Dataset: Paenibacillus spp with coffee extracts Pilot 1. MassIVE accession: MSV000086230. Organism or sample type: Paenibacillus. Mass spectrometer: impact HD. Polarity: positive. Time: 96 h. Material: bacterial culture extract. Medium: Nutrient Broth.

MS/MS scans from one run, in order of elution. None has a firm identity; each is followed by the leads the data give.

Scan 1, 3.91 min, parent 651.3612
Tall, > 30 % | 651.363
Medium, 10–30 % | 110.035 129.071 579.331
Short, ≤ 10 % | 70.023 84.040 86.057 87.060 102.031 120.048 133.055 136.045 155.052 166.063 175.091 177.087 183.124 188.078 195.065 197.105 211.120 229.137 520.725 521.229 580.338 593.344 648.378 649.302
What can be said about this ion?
By mass alone: 110.035 C4H4N3O+.

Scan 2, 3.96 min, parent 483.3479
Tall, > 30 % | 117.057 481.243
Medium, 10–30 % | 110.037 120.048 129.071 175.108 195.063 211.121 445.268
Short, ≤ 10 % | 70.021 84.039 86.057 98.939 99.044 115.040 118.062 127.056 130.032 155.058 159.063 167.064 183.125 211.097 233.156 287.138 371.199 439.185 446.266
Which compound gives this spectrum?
Tentative composition C31H47O4+. A better scan would help confirm this. Much of the strong signal is not assigned to this ion.

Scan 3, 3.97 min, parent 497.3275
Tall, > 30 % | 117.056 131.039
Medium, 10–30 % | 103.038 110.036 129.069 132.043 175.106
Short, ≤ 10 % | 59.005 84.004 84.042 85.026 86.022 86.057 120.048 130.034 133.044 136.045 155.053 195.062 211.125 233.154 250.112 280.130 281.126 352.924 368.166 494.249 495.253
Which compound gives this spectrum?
Tentative composition C31H45O5+. Another ion of the same compound would help confirm this. Much of the strong signal is not assigned to this ion.

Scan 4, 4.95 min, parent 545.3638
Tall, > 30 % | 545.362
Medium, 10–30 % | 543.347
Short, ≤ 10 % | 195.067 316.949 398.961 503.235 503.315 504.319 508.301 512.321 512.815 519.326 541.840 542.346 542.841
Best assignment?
Neutral losses: C3H6 to 503.315. Candidate ion formulas, none certain: C36H49O4+ (33% of fragment height).

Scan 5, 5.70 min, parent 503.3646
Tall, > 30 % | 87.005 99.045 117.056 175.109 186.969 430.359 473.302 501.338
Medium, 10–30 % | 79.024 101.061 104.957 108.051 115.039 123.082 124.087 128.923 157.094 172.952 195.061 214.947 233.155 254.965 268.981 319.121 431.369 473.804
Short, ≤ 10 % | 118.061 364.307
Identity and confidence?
By mass alone: 124.087 C6H10N3+, 115.039 C5H7O3+, 99.045 C5H7O2+.

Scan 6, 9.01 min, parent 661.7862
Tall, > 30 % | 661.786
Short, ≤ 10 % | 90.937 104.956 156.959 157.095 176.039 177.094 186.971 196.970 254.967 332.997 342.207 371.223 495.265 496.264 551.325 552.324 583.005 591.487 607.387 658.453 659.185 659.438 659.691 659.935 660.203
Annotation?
Reads as inorganic or metal-containing ion. A better scan would help confirm this. Confidence 0.78.
